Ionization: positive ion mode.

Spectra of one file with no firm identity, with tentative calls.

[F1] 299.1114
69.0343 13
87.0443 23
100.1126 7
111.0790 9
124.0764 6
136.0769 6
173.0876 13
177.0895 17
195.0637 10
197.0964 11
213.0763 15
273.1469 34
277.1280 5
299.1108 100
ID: Fragments with one fitting formula: 136.0769 C8H10NO+, 124.0764 C7H10NO+, 87.0443 C4H7O2+, 69.0343 C4H5O+. Often a marker: 136.0769 (tyrosine immonium); isomers are possible. No confident formula. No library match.

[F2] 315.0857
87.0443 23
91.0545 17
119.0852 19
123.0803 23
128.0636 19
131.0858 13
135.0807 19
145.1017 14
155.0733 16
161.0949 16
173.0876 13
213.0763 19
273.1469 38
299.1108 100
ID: Fragments with one fitting formula: 145.1017 C11H13+, 131.0858 C10H11+, 119.0852 C9H11+, 91.0545 C7H7+, 87.0443 C4H7O2+. Often a marker: 91.0545 (benzyl or tropylium); isomers are possible. No confident formula. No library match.

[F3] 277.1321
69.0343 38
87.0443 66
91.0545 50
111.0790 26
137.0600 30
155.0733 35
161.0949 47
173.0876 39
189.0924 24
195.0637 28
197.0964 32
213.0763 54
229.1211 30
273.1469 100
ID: Fragments with one fitting formula: 91.0545 C7H7+, 87.0443 C4H7O2+, 69.0343 C4H5O+. Often a marker: 91.0545 (benzyl or tropylium); isomers are possible. No confident formula. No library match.

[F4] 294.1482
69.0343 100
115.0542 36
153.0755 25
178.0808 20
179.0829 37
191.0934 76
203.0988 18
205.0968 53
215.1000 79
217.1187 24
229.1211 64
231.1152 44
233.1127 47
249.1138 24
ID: Fragments with one fitting formula: 115.0542 C9H7+, 69.0343 C4H5O+. No confident formula. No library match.

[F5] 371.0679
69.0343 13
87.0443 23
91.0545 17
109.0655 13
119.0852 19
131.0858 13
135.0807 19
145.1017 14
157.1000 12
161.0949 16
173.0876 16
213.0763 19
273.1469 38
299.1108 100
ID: Fragments with one fitting formula: 145.1017 C11H13+, 131.0858 C10H11+, 119.0852 C9H11+, 109.0655 C7H9O+, 91.0545 C7H7+, 87.0443 C4H7O2+, 69.0343 C4H5O+. Often a marker: 91.0545 (benzyl or tropylium); isomers are possible. No confident formula. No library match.

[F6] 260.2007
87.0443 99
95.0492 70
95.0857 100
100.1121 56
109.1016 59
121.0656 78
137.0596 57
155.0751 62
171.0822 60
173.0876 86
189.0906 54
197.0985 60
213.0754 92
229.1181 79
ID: Best ion formula, uncertain: C17H26NO+. Much of the strong signal is not assigned to this ion.

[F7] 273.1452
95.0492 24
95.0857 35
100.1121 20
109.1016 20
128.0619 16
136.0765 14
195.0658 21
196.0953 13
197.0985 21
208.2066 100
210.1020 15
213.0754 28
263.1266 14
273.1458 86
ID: Fragments with one fitting formula: 136.0765 C8H10NO+, 109.1016 C8H13+, 100.1121 C6H14N+, 95.0857 C7H11+. No confident formula. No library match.

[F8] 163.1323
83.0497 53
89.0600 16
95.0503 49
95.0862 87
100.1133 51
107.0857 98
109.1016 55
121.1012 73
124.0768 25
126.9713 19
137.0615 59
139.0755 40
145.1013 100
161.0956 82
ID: Losses from the precursor: 3 H2O to 109.1016. Fragments with one fitting formula: 89.0600 C4H9O2+. Often a marker: 89.0600 (polyethylene glycol unit); isomers are possible. No confident formula. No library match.

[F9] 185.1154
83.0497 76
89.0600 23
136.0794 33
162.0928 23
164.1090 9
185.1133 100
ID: Fragments with one fitting formula: 89.0600 C4H9O2+. Often a marker: 89.0600 (polyethylene glycol unit); isomers are possible. No confident formula. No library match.

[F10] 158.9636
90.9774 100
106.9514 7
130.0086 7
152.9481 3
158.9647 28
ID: Reads as inorganic or metal-containing ion.

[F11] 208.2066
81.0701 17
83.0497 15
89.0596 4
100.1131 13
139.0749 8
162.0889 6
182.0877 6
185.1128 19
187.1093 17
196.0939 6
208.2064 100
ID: Fragments with one fitting formula: 100.1131 C6H14N+, 81.0701 C6H9+. No confident formula. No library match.

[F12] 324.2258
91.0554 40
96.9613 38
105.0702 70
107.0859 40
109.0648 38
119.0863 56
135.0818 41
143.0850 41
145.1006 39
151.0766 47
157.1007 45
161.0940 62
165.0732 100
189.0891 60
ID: Fragments with one fitting formula: 119.0863 C9H11+, 107.0859 C8H11+, 105.0702 C8H9+, 91.0554 C7H7+. Often a marker: 91.0554 (benzyl or tropylium); isomers are possible. No confident formula. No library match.

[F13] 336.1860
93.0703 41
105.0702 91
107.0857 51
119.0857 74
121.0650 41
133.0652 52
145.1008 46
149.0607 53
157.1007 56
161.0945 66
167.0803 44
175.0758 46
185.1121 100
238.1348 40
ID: Fragments with one fitting formula: 119.0857 C9H11+, 107.0857 C8H11+, 105.0702 C8H9+, 93.0703 C7H9+. No confident formula. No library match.

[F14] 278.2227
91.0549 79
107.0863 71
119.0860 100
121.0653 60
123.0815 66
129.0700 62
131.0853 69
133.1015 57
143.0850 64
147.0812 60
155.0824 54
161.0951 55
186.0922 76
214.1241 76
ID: Fragments with one fitting formula: 133.1015 C10H13+, 131.0853 C10H11+, 123.0815 C8H11O+, 119.0860 C9H11+, 107.0863 C8H11+, 91.0549 C7H7+. Often a marker: 91.0549 (benzyl or tropylium); isomers are possible. No confident formula. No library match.

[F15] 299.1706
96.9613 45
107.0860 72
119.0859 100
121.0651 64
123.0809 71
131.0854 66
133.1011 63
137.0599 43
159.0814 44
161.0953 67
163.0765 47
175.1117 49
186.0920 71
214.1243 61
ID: No confident formula. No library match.

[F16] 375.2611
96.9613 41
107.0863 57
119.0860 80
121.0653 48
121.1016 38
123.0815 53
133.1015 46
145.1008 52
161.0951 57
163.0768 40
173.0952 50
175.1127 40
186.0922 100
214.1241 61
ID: Fragments with one fitting formula: 145.1008 C11H13+, 133.1015 C10H13+, 123.0815 C8H11O+, 121.1016 C9H13+, 119.0860 C9H11+, 107.0863 C8H11+. Candidate ion formulas, none certain: C17H35N4O5+ (score 0.48, explains 91%). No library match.

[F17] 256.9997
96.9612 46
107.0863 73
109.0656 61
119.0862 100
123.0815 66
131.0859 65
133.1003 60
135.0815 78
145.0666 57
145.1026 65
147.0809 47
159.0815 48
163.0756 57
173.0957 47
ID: No confident formula. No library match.

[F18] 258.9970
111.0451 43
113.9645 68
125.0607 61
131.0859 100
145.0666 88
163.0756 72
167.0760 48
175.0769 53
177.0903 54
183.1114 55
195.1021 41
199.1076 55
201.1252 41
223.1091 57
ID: No confident formula. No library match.

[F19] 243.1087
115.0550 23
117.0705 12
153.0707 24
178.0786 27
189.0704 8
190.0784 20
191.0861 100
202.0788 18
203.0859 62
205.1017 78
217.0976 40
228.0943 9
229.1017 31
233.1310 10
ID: No confident formula. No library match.

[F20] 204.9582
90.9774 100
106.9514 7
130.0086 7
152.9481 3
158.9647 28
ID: Reads as inorganic or metal-containing ion.

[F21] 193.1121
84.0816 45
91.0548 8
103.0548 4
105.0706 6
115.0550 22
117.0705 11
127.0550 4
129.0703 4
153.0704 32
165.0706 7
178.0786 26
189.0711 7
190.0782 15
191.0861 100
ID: Fragments with one fitting formula: 117.0705 C9H9+, 84.0816 C5H10N+. Often a marker: 84.0816 (lysine or pipecolate immonium); isomers are possible. No confident formula. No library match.

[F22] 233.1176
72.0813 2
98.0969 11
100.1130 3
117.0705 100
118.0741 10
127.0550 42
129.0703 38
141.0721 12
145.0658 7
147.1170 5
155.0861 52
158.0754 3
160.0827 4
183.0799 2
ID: Tentatively Dihydrokavain, COC1=CC(=O)OC(CCc2ccccc2)C1 or a related isomer (C14H16O3, [M+H]+).
Peaks:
- 155.0861 C12H11+ (loss of C2H6O3)
- 147.1170 C11H15+ (loss of C3H2O3)
- 145.0658 C10H9O+ (loss of C4H8O2)
- 129.0703 C10H9+ (loss of C4H8O3)
- 127.0550 C10H7+ (loss of C4H10O3)
- 117.0705 C9H9+ (loss of C5H8O3)
Chance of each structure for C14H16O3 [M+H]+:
- Dihydrokavain, COC1=CC(=O)OC(CCc2ccccc2)C1: 39%
- COC1=CC(=O)OC(C=CC2=CCCC=C2)C1: 5%
- not listed: 56%

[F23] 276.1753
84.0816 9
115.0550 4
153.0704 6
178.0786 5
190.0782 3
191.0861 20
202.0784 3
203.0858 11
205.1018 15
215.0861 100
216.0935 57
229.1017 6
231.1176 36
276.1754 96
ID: Ion formula C20H22N+; adduct and structure open. Class: Dibenzocycloheptenes.
Peaks:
- 276.1754 precursor
- 231.1176 C18H15+ (loss of C2H7N)
- 216.0935 C17H12+•
- 205.1018 C16H13+ (loss of C4H9N)
- 203.0858 C16H11+ (loss of C4H11N)
- 191.0861 C15H11+ (loss of C5H11N)
- 153.0704 C12H9+ (loss of C8H13N)
- 115.0550 C9H7+ (loss of C11H15N)
- 84.0816 C5H10N+ (loss of C15H12)

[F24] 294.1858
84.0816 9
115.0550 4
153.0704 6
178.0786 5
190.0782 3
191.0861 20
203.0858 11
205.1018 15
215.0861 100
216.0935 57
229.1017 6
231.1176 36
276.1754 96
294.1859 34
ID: Ion formula C20H24NO+; adduct and structure open.
Peaks:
- 294.1859 precursor
- 276.1754 C20H22N+ (loss of H2O)
- 231.1176 C18H15+ (loss of C2H9NO)
- 216.0935 C17H12+•
- 205.1018 C16H13+ (loss of C4H11NO)
- 191.0861 C15H11+ (loss of C5H13NO)
- 153.0704 C12H9+ (loss of C8H15NO)
- 115.0550 C9H7+ (loss of C11H17NO)
- 84.0816 C5H10N+

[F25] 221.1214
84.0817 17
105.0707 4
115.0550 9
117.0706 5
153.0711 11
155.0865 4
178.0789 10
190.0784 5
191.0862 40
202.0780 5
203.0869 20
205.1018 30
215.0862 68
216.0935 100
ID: No confident formula. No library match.

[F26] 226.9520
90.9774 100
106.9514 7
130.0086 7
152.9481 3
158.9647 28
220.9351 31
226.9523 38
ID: Reads as inorganic or metal-containing ion.

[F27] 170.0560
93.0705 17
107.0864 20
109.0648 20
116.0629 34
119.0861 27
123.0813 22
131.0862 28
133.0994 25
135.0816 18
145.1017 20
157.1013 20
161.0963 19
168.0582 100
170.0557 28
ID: Fragments with one fitting formula: 93.0705 C7H9+. No confident formula. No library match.

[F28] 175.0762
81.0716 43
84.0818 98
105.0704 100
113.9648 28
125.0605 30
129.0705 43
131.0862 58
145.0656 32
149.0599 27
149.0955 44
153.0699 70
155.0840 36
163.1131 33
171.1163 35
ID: Losses from the precursor: CH2O to 145.0656, CO2 to 131.0862, CH2O2 to 129.0705. Fragments with one fitting formula: 131.0862 C10H11+, 129.0705 C10H9+, 105.0704 C8H9+, 84.0818 C5H10N+. Often a marker: 84.0818 (lysine or pipecolate immonium); isomers are possible. No confident formula. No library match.

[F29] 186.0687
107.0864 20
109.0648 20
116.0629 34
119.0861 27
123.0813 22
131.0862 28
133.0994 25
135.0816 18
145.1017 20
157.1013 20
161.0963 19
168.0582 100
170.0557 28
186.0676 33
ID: Best ion formula, uncertain: C9H13ClNO+.
